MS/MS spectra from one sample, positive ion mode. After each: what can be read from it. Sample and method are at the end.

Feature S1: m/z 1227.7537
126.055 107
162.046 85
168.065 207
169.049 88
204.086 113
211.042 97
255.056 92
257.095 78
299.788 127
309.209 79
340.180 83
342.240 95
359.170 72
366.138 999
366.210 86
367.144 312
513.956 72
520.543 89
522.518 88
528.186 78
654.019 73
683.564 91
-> Best ion formula, uncertain: C60H111N2O23+. Likely class: Sphingolipids. It comes off at 89 s.
Possible structures for C60H110N2O23 [M+H]+ (probability): Gb4Cer d18:1/16:0, CCCCCCCCCCCCCC=CC(O)C(COC1OC(CO)C(OC2OC(CO)C(OC3OC(CO)C(O)C(OC4OC(CO)C(O)C(O)C4NC(C)=O)C3O)C(O)C2O)C(O)C1O)NC(=O)CCCCCCCCCCCCCCC 19%; iGb4Cer d18:0/16:1, CCCCCCC=CCCCCCCCC(=O)NC(COC1OC(CO)C(OC2OC(CO)C(O)C(OC3OC(CO)C(O)C(OC4OC(CO)C(O)C(O)C4NC(C)=O)C3O)C2O)C(O)C1O)C(O)CCCCCCCCCCCCCCC 10%; GA1 d18:1/16:0, CCCCCCCCCCCCCC=CC(O)C(COC1OC(CO)C(OC2OC(CO)C(OC3OC(CO)C(O)C(OC4OC(CO)C(O)C(O)C4O)C3NC(C)=O)C(O)C2O)C(O)C1O)NC(=O)CCCCCCCCCCCCCCC 6%; GA1 d18:0/32:6, CCCCCCCCCC=CCCCCC(=O)NC(COC1OC(CO)C(OC2OC(CO)C(OC3OC(CO)C(O)C(OC4OC(CO)C(O)C(O)C4O)C3NC(C)=O)C(O)C2O)C(O)C1O)C(O)CCCCCCCCCCCCCCC 4%; not listed 61%

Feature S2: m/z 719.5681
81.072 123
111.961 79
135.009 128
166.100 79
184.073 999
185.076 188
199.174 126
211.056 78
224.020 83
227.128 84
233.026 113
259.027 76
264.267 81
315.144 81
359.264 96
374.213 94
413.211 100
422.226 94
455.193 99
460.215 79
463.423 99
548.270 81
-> Tentatively the lipid SM 34:1;O3 (C39H79N2O7P, [M+H]+). It comes off at 97 s.

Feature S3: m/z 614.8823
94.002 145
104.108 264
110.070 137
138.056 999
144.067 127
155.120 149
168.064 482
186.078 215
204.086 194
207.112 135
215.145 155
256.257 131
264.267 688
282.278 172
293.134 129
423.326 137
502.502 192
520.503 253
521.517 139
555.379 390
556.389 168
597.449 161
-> Low-mass fragments fit 138.056 C7H8NO2+, 104.108 C5H14NO+. Often a marker: 104.108 (choline); isomers are possible. No formula scored well. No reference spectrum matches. It comes off at 114 s.

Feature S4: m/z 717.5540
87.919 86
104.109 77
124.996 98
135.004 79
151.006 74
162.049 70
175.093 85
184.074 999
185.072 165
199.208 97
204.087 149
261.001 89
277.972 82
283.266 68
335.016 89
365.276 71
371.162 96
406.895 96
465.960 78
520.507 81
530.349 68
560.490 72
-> C39H78N2O7P+; most likely C39H77N2O7P as [M+H]+. No structure assigned. It comes off at 116 s.

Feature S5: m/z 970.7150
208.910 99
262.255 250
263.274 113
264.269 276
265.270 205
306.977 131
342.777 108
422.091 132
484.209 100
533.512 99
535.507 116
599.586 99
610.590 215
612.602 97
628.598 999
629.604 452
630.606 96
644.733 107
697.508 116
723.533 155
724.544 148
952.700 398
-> Likely the lipid Hex2Cer 42:3;O2 (C54H99NO13, [M+H]+). It comes off at 163 s.

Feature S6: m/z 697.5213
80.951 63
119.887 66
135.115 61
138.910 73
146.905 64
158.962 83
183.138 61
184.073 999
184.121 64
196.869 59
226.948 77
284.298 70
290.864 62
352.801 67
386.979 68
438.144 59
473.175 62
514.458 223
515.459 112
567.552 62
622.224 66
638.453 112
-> Best ion formula, uncertain: C37H75N2NaO6P+. Another ion of the same compound would help confirm this. It comes off at 190 s.

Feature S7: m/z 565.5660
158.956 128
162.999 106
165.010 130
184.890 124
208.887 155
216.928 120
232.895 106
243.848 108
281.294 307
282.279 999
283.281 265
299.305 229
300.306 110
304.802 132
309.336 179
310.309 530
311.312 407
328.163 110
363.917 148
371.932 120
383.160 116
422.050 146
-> Best ion formula, uncertain: C36H73N2O2+. Much of the strong signal is not assigned to this ion. It comes off at 202 s.

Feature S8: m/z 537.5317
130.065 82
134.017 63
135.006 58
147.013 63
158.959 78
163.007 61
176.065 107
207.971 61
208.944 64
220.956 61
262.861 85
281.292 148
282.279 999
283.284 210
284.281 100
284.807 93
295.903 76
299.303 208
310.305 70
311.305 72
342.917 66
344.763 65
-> Best ion formula, uncertain: C34H69N2O2+. This scan alone may not settle the call. It comes off at 204 s.
Possible structures for C34H68N2O2 [M+H]+ (probability): N-[2-(hexadecanoylamino)ethyl]hexadecanamide, CCCCCCCCCCCCCCCC(=O)NCCNC(=O)CCCCCCCCCCCCCCC 21%; 2-hexyl-N-[2-(2-hexyldecanoylamino)ethyl]decanamide, CCCCCCCCC(CCCCCC)C(=O)NCCNC(=O)C(CCCCCC)CCCCCCCC 3%; not listed 76%

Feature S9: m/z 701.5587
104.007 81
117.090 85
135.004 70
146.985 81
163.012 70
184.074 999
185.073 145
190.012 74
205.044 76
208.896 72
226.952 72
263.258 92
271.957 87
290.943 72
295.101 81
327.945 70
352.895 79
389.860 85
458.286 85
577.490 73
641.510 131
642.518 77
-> Likely the lipid SM 34:2;O2 (C39H77N2O6P, [M+H]+). It comes off at 219 s.

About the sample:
Instrument: maXis
Sample metadata: run type: blank; method: C18 reversed-phase, positive ESI, maXis qTOF
Project: Cross Sectional CF Sputum Samples
